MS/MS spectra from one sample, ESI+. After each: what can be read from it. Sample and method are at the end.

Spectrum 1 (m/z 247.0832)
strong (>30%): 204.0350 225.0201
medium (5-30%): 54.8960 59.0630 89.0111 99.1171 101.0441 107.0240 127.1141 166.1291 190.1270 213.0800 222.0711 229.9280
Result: No formula scored well. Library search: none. Eluted at 4.7 min.

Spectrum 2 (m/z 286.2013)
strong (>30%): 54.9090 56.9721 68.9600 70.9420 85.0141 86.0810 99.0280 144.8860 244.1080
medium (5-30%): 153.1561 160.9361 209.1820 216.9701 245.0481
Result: Tentative composition C15H28NO4+. Much of the strong signal is not assigned to this ion. Eluted at 4.7 min.

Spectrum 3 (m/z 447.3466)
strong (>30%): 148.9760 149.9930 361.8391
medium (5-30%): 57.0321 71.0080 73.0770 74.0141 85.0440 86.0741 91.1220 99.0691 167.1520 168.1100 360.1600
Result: Tentative composition C28H47O4+. Much of the strong signal is not assigned to this ion. Eluted at 4.7 min.

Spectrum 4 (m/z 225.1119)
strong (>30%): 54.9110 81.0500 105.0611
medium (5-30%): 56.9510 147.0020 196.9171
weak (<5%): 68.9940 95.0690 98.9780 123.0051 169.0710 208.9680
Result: Ion formula C12H17O4+; adduct and structure open. A better scan would help confirm this. Much of the strong signal is not assigned to this ion. Eluted at 4.7 min.

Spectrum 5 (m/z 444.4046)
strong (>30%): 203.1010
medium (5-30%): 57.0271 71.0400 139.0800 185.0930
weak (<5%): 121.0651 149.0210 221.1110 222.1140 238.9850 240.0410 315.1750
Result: Ion formula C26H54NO4+; adduct and structure open. A better scan would help confirm this. Much of the strong signal is not assigned to this ion. Eluted at 4.7 min.

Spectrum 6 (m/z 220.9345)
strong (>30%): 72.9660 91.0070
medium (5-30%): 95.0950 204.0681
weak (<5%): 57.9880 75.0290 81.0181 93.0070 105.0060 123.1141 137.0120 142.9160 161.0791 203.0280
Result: Likely siloxane background ion. A better scan would help confirm this. (p = 0.93). Eluted at 4.7 min.

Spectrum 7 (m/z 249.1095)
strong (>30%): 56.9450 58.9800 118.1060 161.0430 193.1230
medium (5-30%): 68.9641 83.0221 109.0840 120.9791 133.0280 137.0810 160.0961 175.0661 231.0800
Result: Tentative composition C12H18NaO4+. Another ion of the same compound would help confirm this. Eluted at 4.7 min.

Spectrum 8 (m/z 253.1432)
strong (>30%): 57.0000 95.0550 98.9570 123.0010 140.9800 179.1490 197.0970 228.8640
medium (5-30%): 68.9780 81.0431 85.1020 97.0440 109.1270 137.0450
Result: No formula scored well. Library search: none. Eluted at 4.7 min.

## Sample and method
Source: Homo sapiens
Instrument: Orbitrap Eclipse
Run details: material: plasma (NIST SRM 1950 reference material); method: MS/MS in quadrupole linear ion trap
Data set: Maximizing MS/MS Acquisition for Lipidomics Using Capillary Separation and Orbitrap Tribrid Mass Spectrometer
Keywords: lipidomics, nanoLC, tribrid instrument
